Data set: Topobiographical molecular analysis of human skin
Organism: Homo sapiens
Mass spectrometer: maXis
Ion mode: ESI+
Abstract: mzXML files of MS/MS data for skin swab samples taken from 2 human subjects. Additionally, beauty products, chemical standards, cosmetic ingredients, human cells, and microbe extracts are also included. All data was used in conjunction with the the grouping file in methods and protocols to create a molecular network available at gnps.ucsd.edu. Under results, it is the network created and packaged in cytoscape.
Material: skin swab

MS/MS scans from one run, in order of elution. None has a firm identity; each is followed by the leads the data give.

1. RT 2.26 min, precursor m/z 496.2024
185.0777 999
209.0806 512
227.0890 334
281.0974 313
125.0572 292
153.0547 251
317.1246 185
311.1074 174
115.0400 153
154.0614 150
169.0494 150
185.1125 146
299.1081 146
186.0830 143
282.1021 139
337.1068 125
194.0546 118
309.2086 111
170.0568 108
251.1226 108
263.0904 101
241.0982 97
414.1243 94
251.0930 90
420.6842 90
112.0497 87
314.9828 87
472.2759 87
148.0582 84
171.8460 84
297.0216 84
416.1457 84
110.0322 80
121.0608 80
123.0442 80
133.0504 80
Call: [M+NH4]+ of C20H30O13; a weak lead is Kelampayoside A, COc1cc(OC2OC(COC3OCC(O)(CO)C3O)C(O)C(O)C2O)cc(OC)c1OC or something close to it. Estimated probability 0.58.
Assigned peaks: 115.0400 C5H7O3+; 123.0442 C7H7O2+; 125.0572 C7H9O2+; 133.0504 C5H9O4+; 153.0547 C8H9O3+; 169.0494 C8H9O4+; 185.0777 C9H13O4+; 209.0806 C11H13O4+; 227.0890 C11H15O5+; 241.0982 C19H13+; 263.0904 C14H15O5+; 299.1081 C14H19O7+; 414.1243 C14H24NO13+ loss of C6H10
Possible structures for C20H30O13 [M+NH4]+ (probability): COc1cc(OC2OC(COC3OCC(O)C(O)C3O)C(O)C(O)C2O)cc(OC)c1OC, p=0.14; Kelampayoside A, COc1cc(OC2OC(COC3OCC(O)(CO)C3O)C(O)C(O)C2O)cc(OC)c1OC, p=0.12; none of these, p=0.74

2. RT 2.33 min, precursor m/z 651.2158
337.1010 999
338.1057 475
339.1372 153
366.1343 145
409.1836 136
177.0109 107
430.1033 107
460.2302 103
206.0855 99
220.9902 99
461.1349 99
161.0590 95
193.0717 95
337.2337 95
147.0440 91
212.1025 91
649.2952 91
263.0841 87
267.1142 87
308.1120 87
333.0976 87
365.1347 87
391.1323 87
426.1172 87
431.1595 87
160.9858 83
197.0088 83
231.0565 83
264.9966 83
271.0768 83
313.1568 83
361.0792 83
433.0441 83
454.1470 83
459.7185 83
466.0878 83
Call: Tentative composition C36H36NaO10+. This scan alone may not settle the call. Estimated probability 0.63.
Assigned peaks: 147.0440 C9H7O2+; 161.0590 C10H9O2+; 193.0717 C7H13O6+; 197.0088 C8H5O6+; 333.0976 C17H17O7+; 361.0792 C23H14NaO3+

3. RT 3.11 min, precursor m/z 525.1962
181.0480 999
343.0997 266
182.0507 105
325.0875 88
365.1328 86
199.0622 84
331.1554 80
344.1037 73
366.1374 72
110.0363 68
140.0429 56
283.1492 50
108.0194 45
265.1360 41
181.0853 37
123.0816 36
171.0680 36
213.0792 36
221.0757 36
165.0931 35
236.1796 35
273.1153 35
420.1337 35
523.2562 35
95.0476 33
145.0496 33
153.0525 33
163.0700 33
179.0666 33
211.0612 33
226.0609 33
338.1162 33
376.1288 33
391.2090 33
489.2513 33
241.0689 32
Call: Tentative composition C25H33O12+. Estimated probability 0.59.
Assigned peaks: 181.0480 C9H9O4+; 325.0875 C15H17O8+; 343.0997 C15H19O9+; 365.1328 C22H21O5+

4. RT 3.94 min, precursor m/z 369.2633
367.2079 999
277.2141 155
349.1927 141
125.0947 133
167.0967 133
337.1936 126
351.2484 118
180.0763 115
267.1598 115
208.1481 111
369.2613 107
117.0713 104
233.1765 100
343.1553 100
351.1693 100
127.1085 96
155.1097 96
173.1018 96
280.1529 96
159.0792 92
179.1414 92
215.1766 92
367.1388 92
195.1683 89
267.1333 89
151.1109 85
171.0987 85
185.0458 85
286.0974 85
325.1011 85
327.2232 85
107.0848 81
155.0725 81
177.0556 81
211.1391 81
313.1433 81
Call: Tentative composition C21H37O5+. Some main peaks are unassigned, so the spectrum may be mixed.

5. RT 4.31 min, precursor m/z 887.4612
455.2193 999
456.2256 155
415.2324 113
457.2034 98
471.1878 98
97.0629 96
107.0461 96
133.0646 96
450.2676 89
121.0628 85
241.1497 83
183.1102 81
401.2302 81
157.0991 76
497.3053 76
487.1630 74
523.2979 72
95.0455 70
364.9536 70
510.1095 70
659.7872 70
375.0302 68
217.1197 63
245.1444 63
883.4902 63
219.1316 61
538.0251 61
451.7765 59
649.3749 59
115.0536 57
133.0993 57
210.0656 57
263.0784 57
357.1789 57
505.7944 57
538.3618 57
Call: Tentative composition C42H72NaO18+.
Assigned peaks: 95.0455 C4H8NaO+; 107.0461 C5H8NaO+; 115.0536 C9H7+; 133.0646 C9H9O+; 364.9536 C8H6NaO15+

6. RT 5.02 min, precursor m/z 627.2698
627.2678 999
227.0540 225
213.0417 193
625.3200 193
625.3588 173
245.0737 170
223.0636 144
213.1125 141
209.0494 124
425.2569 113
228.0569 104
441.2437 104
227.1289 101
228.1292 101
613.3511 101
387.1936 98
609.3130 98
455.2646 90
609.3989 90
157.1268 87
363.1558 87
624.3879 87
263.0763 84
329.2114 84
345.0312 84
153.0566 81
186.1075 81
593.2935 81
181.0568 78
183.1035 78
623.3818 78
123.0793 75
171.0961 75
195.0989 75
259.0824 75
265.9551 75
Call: Tentative composition C29H48KO12+. This ion alone may not settle the call.

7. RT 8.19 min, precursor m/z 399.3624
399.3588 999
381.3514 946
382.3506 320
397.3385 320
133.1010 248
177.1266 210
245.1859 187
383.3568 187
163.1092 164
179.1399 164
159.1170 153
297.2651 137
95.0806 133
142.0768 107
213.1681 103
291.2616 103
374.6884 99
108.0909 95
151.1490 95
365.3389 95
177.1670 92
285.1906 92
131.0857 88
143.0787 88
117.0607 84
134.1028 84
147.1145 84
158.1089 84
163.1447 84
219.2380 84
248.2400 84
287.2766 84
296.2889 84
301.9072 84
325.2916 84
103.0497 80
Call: Tentative composition C28H47O+. Estimated probability 0.68.
Assigned peaks: 131.0857 C10H11+; 133.1010 C10H13+; 147.1145 C11H15+; 151.1490 C11H19+; 159.1170 C12H15+; 163.1092 C11H15O+; 177.1266 C12H17O+; 245.1859 C17H25O+; 381.3514 C28H45+ loss of H2O; 399.3588 C28H47O+ (precursor)
Possible structures for C28H46O [M+H]+ (probability): fecosterol, C=C(CCC(C)C1CCC2C3=C(CCC21C)C1(C)CCC(O)CC1CC3)C(C)C, p=0.21; episterol, C=C(CCC(C)C1CCC2C3=CCC4CC(O)CCC4(C)C3CCC21C)C(C)C, p=0.08; 4alpha-methylzymosterol, CC(C)=CCCC(C)C1CCC2C3=C(CCC21C)C1(C)CCC(O)C(C)C1CC3, p=0.05; 22-Dihydroergocalciferol, C=C1CCC(O)CC1=CC=C1CCCC2(C)C1CCC2C(C)CCC(C)C(C)C, p=0.05; CCC(C)CCCC(C)C1CCC2C3=CCC4CC(=O)CCC4(C)C3CCC21C, p=0.04; none of these, p=0.57

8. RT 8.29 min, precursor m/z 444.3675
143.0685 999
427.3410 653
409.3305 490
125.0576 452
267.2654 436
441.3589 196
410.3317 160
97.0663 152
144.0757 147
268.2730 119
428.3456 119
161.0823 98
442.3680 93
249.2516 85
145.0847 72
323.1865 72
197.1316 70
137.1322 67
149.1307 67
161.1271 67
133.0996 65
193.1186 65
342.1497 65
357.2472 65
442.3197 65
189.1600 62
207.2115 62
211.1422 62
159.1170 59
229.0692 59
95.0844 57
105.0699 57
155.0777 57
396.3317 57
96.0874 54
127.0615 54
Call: C25H50NO5+; most likely C25H46O5 as [M+NH4]+. No structure assigned. Class: Fatty Acyls. This scan alone may not settle the call. Estimated probability 0.92.
Assigned peaks: 95.0844 C7H11+; 105.0699 C8H9+; 125.0576 C7H9O2+; 133.0996 C10H13+; 137.1322 C10H17+; 143.0685 C7H11O3+; 145.0847 C7H13O3+; 149.1307 C11H17+; 159.1170 C12H15+; 197.1316 C15H17+; 207.2115 C15H27+; 267.2654 C18H35O+; 409.3305 C25H45O4+ loss of H2O + NH3; 427.3410 C25H47O5+ loss of NH3
